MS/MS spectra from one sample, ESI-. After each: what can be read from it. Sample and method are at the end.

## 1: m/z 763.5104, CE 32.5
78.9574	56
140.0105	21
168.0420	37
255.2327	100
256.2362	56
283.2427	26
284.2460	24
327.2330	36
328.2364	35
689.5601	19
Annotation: Likely the lipid PE 38:6 (C43H74NO8P, [M-H]-). What was isolated is the M+1 isotope of that ion. Confidence 0.90. The spectrum may be mixed. tR 191 s.

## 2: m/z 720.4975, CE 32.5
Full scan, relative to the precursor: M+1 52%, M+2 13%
59.0122	10
78.9574	20
140.0105	14	C6H4O4-•
196.0373	12	C5H11NO5P-
203.1796	6	C15H23-
239.2381	8	C16H31O-
257.2273	29	C19H29-
301.2173	100	C20H29O2-
303.2329	23	C20H31O2-
436.2832	20	C21H43NO6P-
Annotation: A weak lead: PE O-36:6, C41H72NO7P, [M-H]-. Confidence 0.51. tR 192 s.

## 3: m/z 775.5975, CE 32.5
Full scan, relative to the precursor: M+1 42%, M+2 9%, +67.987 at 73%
59.0122	5
77.9538	3
78.9574	100
96.9680	3
122.9838	3
168.0421	84	C4H11NO4P-
405.2758	6	C23H37N2O4-
406.2805	6
701.5604	57	C39H78N2O6P- loss of C3H6O2
Annotation: Composition C42H84N2O8P-; not identified further. Class: Sphingolipids. Confidence 1.00. tR 192 s.

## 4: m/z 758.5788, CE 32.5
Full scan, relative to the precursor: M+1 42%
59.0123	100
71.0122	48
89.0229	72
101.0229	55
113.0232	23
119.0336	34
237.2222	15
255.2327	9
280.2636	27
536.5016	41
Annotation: Composition C42H80NO10-; not identified further. tR 192 s.

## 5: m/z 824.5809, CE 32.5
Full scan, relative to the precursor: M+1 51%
78.9574	70
331.2639	3
405.2223	3
405.2775	100	C21H42O5P-
423.2876	14	C21H44O6P-
433.3091	3
737.5497	4
Annotation: A weak lead: PS O-40:4, C46H84NO9P, [M-H]-. Confidence 0.55. tR 192 s.

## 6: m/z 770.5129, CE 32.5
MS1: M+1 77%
76.0598	25
78.9575	49
140.0109	39	C2H7NO4P-
249.2098	24	C16H27NO-•
281.2478	67	C18H33O2-
283.2412	31
327.2324	100	C22H31O2-
510.2698	29
646.3734	29
650.0826	30
Annotation: Likely formula C45H74NO7P ([M-H]-, ion C45H73NO7P-). This scan alone may not settle the call. Confidence 0.93. tR 192 s.

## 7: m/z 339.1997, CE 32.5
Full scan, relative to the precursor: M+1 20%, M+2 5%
50.9272	1
135.8503	1
178.0557	1
182.2065	1
183.0112	9	C8H7O3S-
184.0199	1
271.0173	1
277.8015	1
332.0359	1
339.1999	100	C19H31O3S- (precursor)
Annotation: Ion formula probably C19H31O3S-. This scan alone may not settle the call. Confidence 0.73. tR 193 s.
Ranked candidates for C19H32O3S [M-H]-: 4-tridecan-3-ylbenzenesulfonic acid, CCCCCCCCCCC(CC)c1ccc(S(=O)(=O)O)cc1: 0.14 | 4-tridecylbenzenesulfonic acid, CCCCCCCCCCCCCc1ccc(S(=O)(=O)O)cc1: 0.06 | 4-(6-methyldodecan-3-yl)benzenesulfonic acid, CCCCCCC(C)CCC(CC)c1ccc(S(=O)(=O)O)cc1: 0.04 | 4-(5-methyldodecan-3-yl)benzenesulfonic acid, CCCCCCCC(C)CC(CC)c1ccc(S(=O)(=O)O)cc1: 0.03 | none of these: 0.73

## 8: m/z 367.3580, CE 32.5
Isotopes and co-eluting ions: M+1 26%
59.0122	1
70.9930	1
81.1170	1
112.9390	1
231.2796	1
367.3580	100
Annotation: Ion formula probably C24H47O2-. This scan alone may not settle the call. tR 193 s.

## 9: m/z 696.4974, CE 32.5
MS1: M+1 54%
88.8849	14
277.2164	100	C18H29O2-
279.2332	21	C18H31O2-
531.0308	15
648.5165	16
652.6633	22
Annotation: Likely formula C39H72NO7P ([M-H]-, ion C39H71NO7P-). Class: Glycerophospholipids. Confidence 0.72. tR 193 s.

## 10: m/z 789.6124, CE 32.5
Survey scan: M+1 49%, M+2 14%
59.0123	6
78.9574	100
122.9840	3
168.0420	92	C4H11NO4P-
715.5762	58	C40H80N2O6P- loss of C3H6O2
Annotation: Composition C43H86N2O8P-; not identified further. Class: Sphingolipids. Confidence 1.00. tR 194 s.

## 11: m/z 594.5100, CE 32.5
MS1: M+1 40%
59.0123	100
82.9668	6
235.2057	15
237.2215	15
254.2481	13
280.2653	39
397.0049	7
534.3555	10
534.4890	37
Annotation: Composition C36H68NO5-; not identified further. tR 194 s.

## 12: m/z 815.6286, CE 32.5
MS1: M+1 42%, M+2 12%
59.0123	6
78.9574	100
122.9834	2
168.0421	83	C4H11NO4P-
280.2361	2
741.5912	48	C42H82N2O6P- loss of C3H6O2
Annotation: Composition C45H88N2O8P-; not identified further. Class: Sphingolipids. Confidence 1.00. tR 196 s.

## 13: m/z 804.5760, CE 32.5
59.0121	9
78.9574	100
161.8683	9
168.0419	77	C8H8O4-•
169.0461	11
255.2328	46	C16H31O2-
257.8833	8
274.8085	9
281.2483	79	C18H33O2-
730.5947	33
Annotation: Composition C43H83NO10P-; not identified further. Class: Glycerophospholipids. Confidence 0.95. The spectrum may be mixed. tR 197 s.

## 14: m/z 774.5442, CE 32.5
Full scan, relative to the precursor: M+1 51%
59.0123	6
78.9575	14
140.0106	10	C6H4O4-•
196.0371	7	C5H11NO5P-
259.2432	5	C19H31-
285.2591	9	C21H33-
303.2331	34	C20H31O2-
329.2486	100	C22H33O2-
331.2649	9	C22H35O2-
462.2991	10	C23H45NO6P-
Annotation: A weak lead: PE O-40:7, C45H78NO7P, [M-H]-. Confidence 0.52. tR 198 s.

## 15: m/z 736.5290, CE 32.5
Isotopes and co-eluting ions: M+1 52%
59.0122	4
78.9575	11
140.0104	7
196.0371	6	C5H11NO5P-
253.2534	4	C17H33O-
259.2432	10	C19H31-
303.2330	100	C20H31O2-
432.2895	4
450.2986	13	C22H45NO6P-
Annotation: Ion formula probably C42H75NO7P-. tR 198 s.

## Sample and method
Species: Homo sapiens
MS platform: Thermo Q Exactive Orbitrap
Method: reversed-phase C18, negative mode
Clinical group: maple syrup urine disease
Extract: methanol
Material: whole blood
Sample metadata: disease state: MSUD; sample source: Whole blood
Project: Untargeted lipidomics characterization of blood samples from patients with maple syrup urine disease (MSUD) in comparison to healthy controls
